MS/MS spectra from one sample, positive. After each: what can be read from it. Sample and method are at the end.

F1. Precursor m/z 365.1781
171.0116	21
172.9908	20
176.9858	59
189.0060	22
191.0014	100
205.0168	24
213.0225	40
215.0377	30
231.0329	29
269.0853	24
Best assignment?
Probably not a sample metabolite as such: calcium adduct ion, CaC14H33N2O4S+. Estimated probability 0.59. tR 488 s.

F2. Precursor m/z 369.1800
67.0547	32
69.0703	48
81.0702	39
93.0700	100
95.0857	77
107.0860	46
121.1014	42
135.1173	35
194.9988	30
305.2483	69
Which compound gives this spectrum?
Fragments with one fitting formula: 135.1173 C10H15+, 121.1014 C9H13+, 107.0860 C8H11+, 95.0857 C7H11+, 93.0700 C7H9+, 81.0702 C6H9+, 69.0703 C5H9+, 67.0547 C5H7+. No formula scored well. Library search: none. tR 488 s.

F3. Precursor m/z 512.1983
60.0449	21	C2H6NO+
75.0444	45	C3H7O2+
85.0288	13	C4H5O2+
98.0601	11	C5H8NO+
126.0552	58	C6H8NO2+
138.0552	69	C7H8NO2+
144.0658	69	C6H10NO3+
168.0660	26	C8H10NO3+
186.0764	100	C8H12NO4+
204.0871	88	C8H14NO5+
What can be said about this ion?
[M+H-H2O]+ of C20H35NO15; probably Glycan Le-A Trisaccharide, CC(=O)NC1C(O)OC(CO)C(OC2OC(C)C(O)C(O)C2O)C1OC1OC(CO)C(O)C(O)C1O or a near isomer. Estimated probability 0.80. tR 493 s.

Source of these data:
Sample origin: Mus musculus
MS platform: Q Exactive
Preparation in this study: Tissue extracted with methanol-water (1:1), sulfadimethoxine internal standard; reverse phase C18 LC-MS/MS on Q Exactive, positive electrospray.
Method: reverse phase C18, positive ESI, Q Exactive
Material: ileum
Extract: methanol-water (1:1)
Project: ABX 3D Mouse Plates 1-16
Tags: 3DMouse
Accession: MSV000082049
